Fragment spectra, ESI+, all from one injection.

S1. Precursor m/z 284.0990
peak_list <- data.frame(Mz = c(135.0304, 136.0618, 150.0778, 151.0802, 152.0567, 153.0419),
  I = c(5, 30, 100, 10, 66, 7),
  assignment = c("C5H3N4O+ (C5H11NO4 lost)", "C5H6N5+ (C5H8O5 lost)", "C6H8N5+ (C4H6O5 lost)", NA, "C5H6N5O+ (C5H8O4 lost)", NA))
Identity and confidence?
[M+H]+ of C10H13N5O5; a weak lead is Guanosine, Nc1nc2c(ncn2C2OC(CO)C(O)C2O)c(=O)[nH]1 or something close to it. RT = 0.5 min.
Ranked candidates for C10H13N5O5 [M+H]+: Guanosine, Nc1nc2c(ncn2C2OC(CO)C(O)C2O)c(=O)[nH]1 0.35 | Crotonoside, Nc1nc(O)nc2c1ncn2C1OC(CO)C(O)C1O 0.03 | other 0.62

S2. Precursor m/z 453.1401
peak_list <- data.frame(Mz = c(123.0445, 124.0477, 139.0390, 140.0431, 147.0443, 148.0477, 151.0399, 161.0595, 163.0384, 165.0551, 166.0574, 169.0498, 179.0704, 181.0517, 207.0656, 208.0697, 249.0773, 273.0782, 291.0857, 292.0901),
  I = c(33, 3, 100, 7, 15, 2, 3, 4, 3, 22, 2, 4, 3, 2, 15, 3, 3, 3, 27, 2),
  assignment = c("C7H7O2+", NA, "C7H7O3+", NA, "C9H7O2+", NA, NA, NA, NA, "C9H9O3+", NA, NA, NA, NA, "C11H11O4+", NA, NA, NA, "C15H15O6+ (C6H10O5 lost)", NA))
Which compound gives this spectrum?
[M+H]+ of C21H24O11; a weak lead is Catechin 7-O-glucopyranoside, OCC1OC(Oc2cc(O)c3c(c2)OC(c2ccc(O)c(O)c2)C(O)C3)C(O)C(O)C1O or something close to it. Class: Flavonoids. RT = 0.7 min.
Ranked candidates for C21H24O11 [M+H]+: Catechin 7-O-glucopyranoside, OCC1OC(Oc2cc(O)c3c(c2)OC(c2ccc(O)c(O)c2)C(O)C3)C(O)C(O)C1O 0.32 | Catechin-5-O-glucoside, OCC1OC(Oc2cc(O)cc3c2CC(O)C(c2ccc(O)c(O)c2)O3)C(O)C(O)C1O 0.17 | Catechin 4'-O-glucopyranoside, OCC1OC(Oc2ccc(C3Oc4cc(O)cc(O)c4CC3O)cc2O)C(O)C(O)C1O 0.07 | Catechin 3'-glucoside, OCC1OC(Oc2cc(C3Oc4cc(O)cc(O)c4CC3O)ccc2O)C(O)C(O)C1O 0.05 | other 0.39

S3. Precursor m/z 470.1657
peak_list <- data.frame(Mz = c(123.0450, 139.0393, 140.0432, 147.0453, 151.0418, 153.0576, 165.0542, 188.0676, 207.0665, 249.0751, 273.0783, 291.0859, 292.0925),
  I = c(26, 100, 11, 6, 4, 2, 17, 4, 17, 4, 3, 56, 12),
  assignment = c("C7H7O2+", "C7H7O3+", NA, NA, NA, NA, "C9H9O3+", NA, "C11H11O4+", NA, NA, "C15H15O6+ (C6H13NO5 lost)", NA))
Best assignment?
[M+NH4]+ of C21H24O11; a weak lead is Catechin 7-O-glucopyranoside, OCC1OC(Oc2cc(O)c3c(c2)OC(c2ccc(O)c(O)c2)C(O)C3)C(O)C(O)C1O or something close to it. Class: Flavonoids. RT = 0.9 min.
Ranked candidates for C21H24O11 [M+NH4]+: Catechin 7-O-glucopyranoside, OCC1OC(Oc2cc(O)c3c(c2)OC(c2ccc(O)c(O)c2)C(O)C3)C(O)C(O)C1O 0.33 | Catechin 3-O-glucose, OCC1OC(OC2Cc3c(O)cc(O)cc3OC2c2ccc(O)c(O)c2)C(O)C(O)C1O 0.11 | Catechin-5-O-glucoside, OCC1OC(Oc2cc(O)cc3c2CC(O)C(c2ccc(O)c(O)c2)O3)C(O)C(O)C1O 0.10 | Catechin 3'-glucoside, OCC1OC(Oc2cc(C3Oc4cc(O)cc(O)c4CC3O)ccc2O)C(O)C(O)C1O 0.04 | Catechin 4'-O-glucopyranoside, OCC1OC(Oc2ccc(C3Oc4cc(O)cc(O)c4CC3O)cc2O)C(O)C(O)C1O 0.04 | other 0.38

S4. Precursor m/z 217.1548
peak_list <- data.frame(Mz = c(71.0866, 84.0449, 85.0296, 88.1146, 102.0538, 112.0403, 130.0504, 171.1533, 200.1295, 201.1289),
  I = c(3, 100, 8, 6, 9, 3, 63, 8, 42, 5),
  assignment = c(NA, "C4H6NO+ (C6H15NO2 lost)", NA, NA, NA, NA, "C5H8NO3+ (C5H13N lost)", NA, NA, NA))
Identity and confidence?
C10H21N2O3+; most likely C10H20N2O3 as [M+H]+. No structure assigned. This scan alone may not settle the call. RT = 1.5 min.
Ranked candidates for C10H20N2O3 [M+H]+: 2-amino-5-oxo-5-(pentylamino)pentanoic acid, CCCCCNC(=O)CCC(N)C(=O)O 0.16 | 2-amino-5-(2-methylbutylamino)-5-oxopentanoic acid, CCC(C)CNC(=O)CCC(N)C(=O)O (in silico) 0.06 | CC(C)CCNC(=O)CCC(N)C(=O)O (in silico) 0.04 | other 0.74

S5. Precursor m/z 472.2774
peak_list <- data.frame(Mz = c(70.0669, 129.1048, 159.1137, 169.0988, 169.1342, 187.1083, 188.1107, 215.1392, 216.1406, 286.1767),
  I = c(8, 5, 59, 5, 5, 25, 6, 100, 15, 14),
  assignment = c(NA, NA, "C7H15N2O2+", NA, "C9H17N2O+", "C8H15N2O3+", NA, "C10H19N2O3+", NA, "C13H24N3O4+ (C8H14N2O3 lost)"))
Which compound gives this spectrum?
C21H38N5O7+; most likely C21H37N5O7 as [M+H]+. No structure assigned. This scan alone may not settle the call. RT = 2.9 min

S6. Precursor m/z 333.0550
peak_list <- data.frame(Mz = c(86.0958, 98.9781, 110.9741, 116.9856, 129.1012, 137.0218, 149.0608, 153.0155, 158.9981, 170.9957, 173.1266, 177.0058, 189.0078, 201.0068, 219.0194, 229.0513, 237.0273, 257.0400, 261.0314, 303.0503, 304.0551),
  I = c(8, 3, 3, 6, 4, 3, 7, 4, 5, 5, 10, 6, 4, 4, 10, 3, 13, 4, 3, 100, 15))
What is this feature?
Likely metal adduct ion. RT = 3.5 min

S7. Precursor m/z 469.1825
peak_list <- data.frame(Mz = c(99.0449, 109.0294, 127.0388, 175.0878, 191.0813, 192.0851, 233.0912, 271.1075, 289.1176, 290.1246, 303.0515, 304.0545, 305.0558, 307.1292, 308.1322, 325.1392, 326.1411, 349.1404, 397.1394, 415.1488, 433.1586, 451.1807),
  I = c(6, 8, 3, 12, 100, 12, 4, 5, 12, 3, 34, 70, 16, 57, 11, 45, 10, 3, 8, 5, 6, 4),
  assignment = c("C5H7O2+", "C6H5O2+", NA, "C10H11N2O+", "C10H11N2O2+", NA, NA, "C15H15N2O3+ (C6H14O7 lost)", "C15H17N2O4+ (C6H12O6 lost)", NA, NA, "C10H12N2O9+•", NA, "C15H19N2O5+ (C6H10O5 lost)", NA, "C15H21N2O6+ (C6H8O4 lost)", NA, NA, "C21H21N2O6+ (H8O4 lost)", "C21H23N2O7+ (3 H2O lost)", NA, NA))
Best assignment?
Tentative composition C21H29N2O10+. This scan alone may not settle the call. RT = 3.8 min

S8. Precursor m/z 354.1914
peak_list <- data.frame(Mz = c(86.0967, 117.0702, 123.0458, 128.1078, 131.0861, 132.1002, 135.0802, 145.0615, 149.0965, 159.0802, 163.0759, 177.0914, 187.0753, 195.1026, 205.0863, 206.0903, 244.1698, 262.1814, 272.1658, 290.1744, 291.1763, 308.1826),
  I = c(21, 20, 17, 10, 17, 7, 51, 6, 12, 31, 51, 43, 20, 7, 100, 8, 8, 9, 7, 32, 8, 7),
  assignment = c("C5H12N+", "C9H9+", NA, "C7H14NO+", "C10H11+", NA, "C9H11O+", NA, "C10H13O+", "C11H11O+ (C7H17NO5 lost)", "C10H11O2+ (C8H17NO4 lost)", "C11H13O2+ (C7H15NO4 lost)", "C12H11O2+ (C6H17NO4 lost)", "C11H15O3+ (C7H13NO3 lost)", "C12H13O3+ (C6H15NO3 lost)", NA, "C16H22NO+ (C2H6O5 lost)", "C16H24NO2+ (C2H4O4 lost)", "C17H22NO2+ (CH6O4 lost)", "C17H24NO3+ (CH2O2 + H2O lost)", NA, NA))
Best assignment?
C18H28NO6+; most likely C18H27NO6 as [M+H]+. No structure assigned. RT = 4.3 min

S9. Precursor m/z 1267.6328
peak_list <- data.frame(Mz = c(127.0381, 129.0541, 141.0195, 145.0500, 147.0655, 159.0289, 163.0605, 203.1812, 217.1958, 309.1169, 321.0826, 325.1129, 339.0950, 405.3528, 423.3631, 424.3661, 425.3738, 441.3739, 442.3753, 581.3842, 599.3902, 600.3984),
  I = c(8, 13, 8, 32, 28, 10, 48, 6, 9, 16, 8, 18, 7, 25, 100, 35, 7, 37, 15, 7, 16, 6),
  assignment = c(NA, "C6H9O3+", NA, "C6H9O4+", "C6H11O4+", "C6H7O5+", "C6H11O5+", NA, "C16H25+", "C12H21O9+", "C12H17O10+", "C12H21O10+", NA, "C30H45+", "C30H47O+", NA, NA, "C30H49O2+", NA, NA, NA, NA))
Which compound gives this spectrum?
[M+H]+ of C60H98O28; a weak lead is CC1OC(OC2C(OC3C(OC4CCC5(C)C(CCC6(C)C5CC=C5C7CC(C)(C)CC(OC8OC(CO)C(O)C(O)C8OC8OC(CO)C(O)C(O)C8O)C7(C)CCC56C)C4(C)CO)OC(C(=O)O)C(O)C3O)OC(CO)C(O)C2O)C(O)C(O)C1O or something close to it. Class: Prenol lipids. RT = 4.4 min

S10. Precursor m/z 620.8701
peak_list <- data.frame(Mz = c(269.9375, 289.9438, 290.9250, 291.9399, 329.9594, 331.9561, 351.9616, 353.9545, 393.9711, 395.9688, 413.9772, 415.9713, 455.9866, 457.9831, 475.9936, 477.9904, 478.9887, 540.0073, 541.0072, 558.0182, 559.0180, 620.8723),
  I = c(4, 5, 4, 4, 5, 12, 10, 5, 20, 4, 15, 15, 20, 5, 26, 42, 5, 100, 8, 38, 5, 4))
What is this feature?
Likely inorganic or metal-containing ion. RT = 4.4 min

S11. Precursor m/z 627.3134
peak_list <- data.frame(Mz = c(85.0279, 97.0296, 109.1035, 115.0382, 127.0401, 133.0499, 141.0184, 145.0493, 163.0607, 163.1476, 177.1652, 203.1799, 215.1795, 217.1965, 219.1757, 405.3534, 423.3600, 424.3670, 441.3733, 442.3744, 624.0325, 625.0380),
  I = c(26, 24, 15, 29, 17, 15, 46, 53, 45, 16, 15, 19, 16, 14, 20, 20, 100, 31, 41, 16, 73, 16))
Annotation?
Small ions: 163.1476 C12H19+, 85.0279 C4H5O2+. RT = 4.7 min

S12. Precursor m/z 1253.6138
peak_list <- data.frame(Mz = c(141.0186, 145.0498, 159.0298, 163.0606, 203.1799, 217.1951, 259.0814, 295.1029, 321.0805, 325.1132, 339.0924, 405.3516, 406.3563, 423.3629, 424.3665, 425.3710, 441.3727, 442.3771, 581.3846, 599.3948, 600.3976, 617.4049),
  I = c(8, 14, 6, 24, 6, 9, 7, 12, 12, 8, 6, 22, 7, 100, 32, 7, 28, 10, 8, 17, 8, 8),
  assignment = c("C6H5O4+", "C6H9O4+", "C6H7O5+", "C6H11O5+", "C15H23+", "C16H25+", "C11H15O7+", "C11H19O9+", "C12H17O10+", "C12H21O10+", "C12H19O11+", "C30H45+", NA, "C30H47O+", NA, NA, "C30H49O2+", NA, NA, NA, NA, NA))
Identity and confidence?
[M+H]+ of C59H96O28; a weak lead is CC1(C)CC(OC2OCC(O)C(O)C2OC2OC(CO)C(O)C(O)C2O)C2(C)CCC3(C)C(=CCC4C5(C)CCC(OC6OC(C(=O)O)C(O)C(O)C6OC6OC(CO)C(O)C(O)C6OC6OC(CO)C(O)C(O)C6O)C(C)(CO)C5CCC43C)C2C1 or something close to it. RT = 4.7 min

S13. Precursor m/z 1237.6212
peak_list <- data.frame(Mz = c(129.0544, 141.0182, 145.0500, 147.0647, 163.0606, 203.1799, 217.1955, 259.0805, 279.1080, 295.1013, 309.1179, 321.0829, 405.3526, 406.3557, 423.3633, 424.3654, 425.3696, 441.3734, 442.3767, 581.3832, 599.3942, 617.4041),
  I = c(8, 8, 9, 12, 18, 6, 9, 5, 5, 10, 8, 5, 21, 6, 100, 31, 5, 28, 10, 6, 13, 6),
  assignment = c("C6H9O3+", "C6H5O4+", "C6H9O4+", "C6H11O4+", "C6H11O5+", "C15H23+", "C16H25+", "C11H15O7+", "C11H19O8+", "C11H19O9+", "C12H21O9+", "C12H17O10+", "C30H45+", NA, "C30H47O+", NA, NA, "C30H49O2+", NA, NA, NA, NA))
Identity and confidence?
[M+H]+ of C59H96O27; a weak lead is CC1OC(OC2C(OC3C(OC4CCC5(C)C(CCC6(C)C5CC=C5C7CC(C)(C)CC(OC8OCC(O)C(O)C8OC8OC(CO)C(O)C(O)C8O)C7(C)CCC56C)C4(C)CO)OC(C(=O)O)C(O)C3O)OC(CO)C(O)C2O)C(O)C(O)C1O or something close to it. RT = 4.7 min.
Ranked candidates for C59H96O27 [M+H]+: CC1OC(OC2C(OC3C(C(=O)O)OC(OC4CCC5(C)C(CCC6(C)C5CCC57OCC8(CCC(C)(C)CC85)C(O)CC67C)C4(C)C)C(OC4OC(CO)C(OC5OC(CO)C(O)C5O)C(O)C4O)C3O)OC(CO)C(O)C2O)C(O)C(O)C1O 0.07 | CC1OC(OC2C(OC3C(O)C(C(=O)O)OC(OC4CCC5(C)C(CCC6(C)C5CCC57OCC8(CCC(C)(C)CC85)C(O)CC67C)C4(C)C)C3OC3OC(CO)C(OC4OCC(O)C(O)C4O)C(O)C3O)OC(CO)C(O)C2O)C(O)C(O)C1O 0.06 | CC1OC(OC2C(OC3C(OC4CCC5(C)C(CCC6(C)C5CC=C5C7CC(C)(C)CC(OC8OCC(O)C(O)C8OC8OC(CO)C(O)C(O)C8O)C7(C)CCC56C)C4(C)CO)OC(C(=O)O)C(O)C3O)OC(CO)C(O)C2O)C(O)C(O)C1O 0.04 | other 0.83

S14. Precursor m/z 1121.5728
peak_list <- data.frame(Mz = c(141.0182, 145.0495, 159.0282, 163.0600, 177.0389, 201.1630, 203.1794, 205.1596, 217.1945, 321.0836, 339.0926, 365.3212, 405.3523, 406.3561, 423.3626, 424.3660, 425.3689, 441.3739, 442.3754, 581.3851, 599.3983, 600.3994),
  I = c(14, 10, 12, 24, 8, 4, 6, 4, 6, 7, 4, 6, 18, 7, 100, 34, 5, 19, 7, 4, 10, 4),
  assignment = c("C6H5O4+", "C6H9O4+", "C6H7O5+", "C6H11O5+", "C6H9O6+", NA, "C15H23+", NA, "C16H25+", "C12H17O10+", "C12H19O11+", "C27H41+", "C30H45+", NA, "C30H47O+", NA, NA, "C30H49O2+", NA, NA, NA, NA))
What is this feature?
[M+H]+ of C54H88O24; a weak lead is Camellioside D, CC1(C)CCC2(CO)C(O)CC3(C)C(=CCC4C5(C)CCC(OC6OC(C(=O)O)C(O)C(OC7OC(CO)C(O)C(O)C7OC7OC(CO)C(O)C(O)C7O)C6OC6OC(CO)C(O)C(O)C6O)C(C)(C)C5CCC43C)C2C1 or something close to it. RT = 4.7 min.
Ranked candidates for C54H88O24 [M+H]+: Camellioside D, CC1(C)CCC2(CO)C(O)CC3(C)C(=CCC4C5(C)CCC(OC6OC(C(=O)O)C(O)C(OC7OC(CO)C(O)C(O)C7OC7OC(CO)C(O)C(O)C7O)C6OC6OC(CO)C(O)C(O)C6O)C(C)(C)C5CCC43C)C2C1 0.07 | CC1(C)CC(OC2OC(CO)C(O)C(O)C2O)C2(C)CCC3(C)C(=CCC4C5(C)CCC(OC6OC(C(=O)O)C(O)C(O)C6OC6OC(CO)C(O)C(O)C6OC6OC(CO)C(O)C(O)C6O)C(C)(CO)C5CCC43C)C2C1 (in silico) 0.03 | other 0.90

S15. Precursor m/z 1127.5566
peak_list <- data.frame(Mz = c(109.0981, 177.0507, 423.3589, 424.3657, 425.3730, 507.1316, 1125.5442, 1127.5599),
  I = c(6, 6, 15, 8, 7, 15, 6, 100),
  assignment = c(NA, NA, "C28H48NaO+", NA, NA, NA, NA, "C54H88NaO23+ (precursor)"))
Identity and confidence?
[M+Na]+ of C54H88O23; a weak lead is CC1OC(OC2C(OC3C(OC4CCC5(C)C(CCC6(C)C5CC=C5C7CC(C)(CO)CC(OC8OC(C)C(O)C(O)C8O)C7(C)CCC56C)C4(C)CO)OC(C(=O)O)C(O)C3O)OC(CO)C(O)C2O)C(O)C(O)C1O or something close to it. This ion alone may not settle the call. RT = 4.8 min

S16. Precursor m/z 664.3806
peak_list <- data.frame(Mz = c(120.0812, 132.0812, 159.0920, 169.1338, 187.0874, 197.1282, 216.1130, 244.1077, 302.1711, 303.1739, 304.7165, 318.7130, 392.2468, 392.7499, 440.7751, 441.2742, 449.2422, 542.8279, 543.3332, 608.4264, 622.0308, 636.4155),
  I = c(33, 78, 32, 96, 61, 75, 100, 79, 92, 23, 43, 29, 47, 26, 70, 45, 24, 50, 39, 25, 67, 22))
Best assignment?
Small ions: 159.0920 C10H11N2+, 132.0812 C9H10N+, 120.0812 C8H10N+. RT = 4.8 min

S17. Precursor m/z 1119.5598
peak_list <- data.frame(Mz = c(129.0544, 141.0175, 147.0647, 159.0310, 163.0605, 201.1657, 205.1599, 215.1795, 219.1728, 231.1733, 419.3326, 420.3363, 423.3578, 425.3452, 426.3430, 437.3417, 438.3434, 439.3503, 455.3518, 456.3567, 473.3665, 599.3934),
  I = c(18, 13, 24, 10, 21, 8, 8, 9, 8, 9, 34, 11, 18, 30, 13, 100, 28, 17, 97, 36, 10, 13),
  assignment = c("C6H9O3+", "C6H5O4+", "C6H11O4+", NA, "C6H11O5+", NA, "C14H21O+", "C16H23+", NA, NA, "C30H43O+", NA, NA, NA, NA, "C30H45O2+", NA, NA, "C30H47O3+", NA, NA, NA))
Annotation?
C54H87O24+; most likely C54H86O24 as [M+H]+. No structure assigned. Class: Prenol lipids. This scan alone may not settle the call. RT = 4.9 min

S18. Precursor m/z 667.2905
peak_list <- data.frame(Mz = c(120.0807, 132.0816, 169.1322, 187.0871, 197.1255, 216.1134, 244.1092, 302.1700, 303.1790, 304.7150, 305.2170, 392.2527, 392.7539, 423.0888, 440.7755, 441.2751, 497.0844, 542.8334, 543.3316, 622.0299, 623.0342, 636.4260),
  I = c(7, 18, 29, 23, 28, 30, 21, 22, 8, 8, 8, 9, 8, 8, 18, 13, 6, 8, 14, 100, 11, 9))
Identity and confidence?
Small ions: 132.0816 C9H10N+, 120.0807 C8H10N+. RT = 4.9 min

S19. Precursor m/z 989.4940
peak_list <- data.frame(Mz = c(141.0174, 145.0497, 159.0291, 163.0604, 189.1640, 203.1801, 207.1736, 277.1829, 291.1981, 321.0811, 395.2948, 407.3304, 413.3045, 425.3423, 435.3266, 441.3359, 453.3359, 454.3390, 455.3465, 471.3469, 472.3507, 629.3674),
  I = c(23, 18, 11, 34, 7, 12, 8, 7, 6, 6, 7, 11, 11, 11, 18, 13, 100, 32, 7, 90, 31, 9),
  assignment = c(NA, "C6H9O4+", "C6H7O5+", "C6H11O5+", "C14H21+", "C15H23+", "C14H23O+", NA, NA, "C12H17O10+", "C27H39O2+", "C29H43O+", "C27H41O3+", "C29H45O2+", "C30H43O2+", "C29H45O3+", "C30H45O3+", NA, NA, "C30H47O4+", NA, "C36H53O9+"))
Identity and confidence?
[M+H]+ of C48H76O21; a weak lead is CC1(C)CCC2(C(=O)OC3OC(CO)C(O)C(O)C3O)CCC3(C)C(=CCC4C5(C)CC(O)C(OC6OC(C(=O)O)C(O)C(O)C6OC6OC(CO)C(O)C(O)C6O)C(C)(CO)C5CCC43C)C2C1 or something close to it. RT = 5.0 min

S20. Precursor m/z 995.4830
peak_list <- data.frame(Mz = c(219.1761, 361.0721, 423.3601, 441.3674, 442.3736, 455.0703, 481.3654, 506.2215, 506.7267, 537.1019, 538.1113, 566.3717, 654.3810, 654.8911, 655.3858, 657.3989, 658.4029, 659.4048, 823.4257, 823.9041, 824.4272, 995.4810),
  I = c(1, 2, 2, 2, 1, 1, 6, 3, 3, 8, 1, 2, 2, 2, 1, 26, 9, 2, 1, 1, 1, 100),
  assignment = c(NA, "C21H13O6+", "C28H48NaO+", NA, NA, NA, "C30H50NaO3+", NA, NA, NA, NA, NA, NA, NA, NA, NA, NA, NA, NA, NA, NA, "C48H76NaO20+ (precursor)"))
Annotation?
The ion is C48H76NaO20+. This scan alone may not settle the call. RT = 5.6 min.
Ranked candidates for C48H76O20 [M+Na]+: Calendasaponin B, CC1(C)CCC2(C(=O)OC3OC(CO)C(O)C(O)C3O)C(O)CC3(C)C(=CCC4C5(C)CCC(OC6OC(C(=O)O)C(O)C(OC7OC(CO)C(O)C(O)C7O)C6O)C(C)(C)C5CCC43C)C2C1 0.12 | CC1(C)CCC2(C(=O)OC3OC(CO)C(O)C(O)C3O)C(O)CC3(C)C(=CCC4C5(C)CCC(OC6OC(C(=O)O)C(O)C(O)C6OC6OC(CO)C(O)C(O)C6O)C(C)(C)C5CCC43C)C2C1 0.08 | other 0.80

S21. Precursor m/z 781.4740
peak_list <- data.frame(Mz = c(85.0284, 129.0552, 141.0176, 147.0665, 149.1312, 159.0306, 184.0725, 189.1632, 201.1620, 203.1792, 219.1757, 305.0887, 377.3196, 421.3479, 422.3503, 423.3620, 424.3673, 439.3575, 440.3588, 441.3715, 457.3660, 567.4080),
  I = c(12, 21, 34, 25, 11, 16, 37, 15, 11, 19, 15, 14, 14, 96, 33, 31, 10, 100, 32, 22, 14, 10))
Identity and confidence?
Mass differences fit C12H20O10 to 457.3660. Small ions: 129.0552 C6H9O3+, 85.0284 C4H5O2+. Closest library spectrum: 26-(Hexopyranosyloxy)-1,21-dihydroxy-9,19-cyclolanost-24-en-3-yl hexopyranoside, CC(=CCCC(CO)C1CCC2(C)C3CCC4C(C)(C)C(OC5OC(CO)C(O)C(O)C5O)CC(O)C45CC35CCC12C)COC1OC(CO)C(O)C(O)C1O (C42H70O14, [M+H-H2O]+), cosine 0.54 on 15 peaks; too weak to name it. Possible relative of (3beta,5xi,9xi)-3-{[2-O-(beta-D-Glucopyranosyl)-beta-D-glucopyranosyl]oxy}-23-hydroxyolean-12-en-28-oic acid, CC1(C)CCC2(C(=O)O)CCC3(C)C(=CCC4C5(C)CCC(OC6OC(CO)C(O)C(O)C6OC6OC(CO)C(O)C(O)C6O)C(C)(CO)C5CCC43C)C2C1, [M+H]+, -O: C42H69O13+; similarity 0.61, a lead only. RT = 5.7 min

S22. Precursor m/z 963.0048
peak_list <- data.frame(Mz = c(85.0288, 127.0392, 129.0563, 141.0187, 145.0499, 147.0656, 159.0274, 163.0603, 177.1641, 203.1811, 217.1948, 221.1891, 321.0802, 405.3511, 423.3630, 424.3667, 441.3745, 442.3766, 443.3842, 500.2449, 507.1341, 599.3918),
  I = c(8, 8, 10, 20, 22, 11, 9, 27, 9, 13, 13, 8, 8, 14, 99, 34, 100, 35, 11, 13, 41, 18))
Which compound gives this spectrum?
Small ions: 127.0392 C6H7O3+, 85.0288 C4H5O2+. RT = 5.8 min

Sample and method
Source given for the study: food metagenome
Instrument: maXis
Method: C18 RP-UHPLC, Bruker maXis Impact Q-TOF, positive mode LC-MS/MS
Extract: ethanol
Material: food and beverage
Dataset: Global Foodomics dataset 3500
Tags: food
Repository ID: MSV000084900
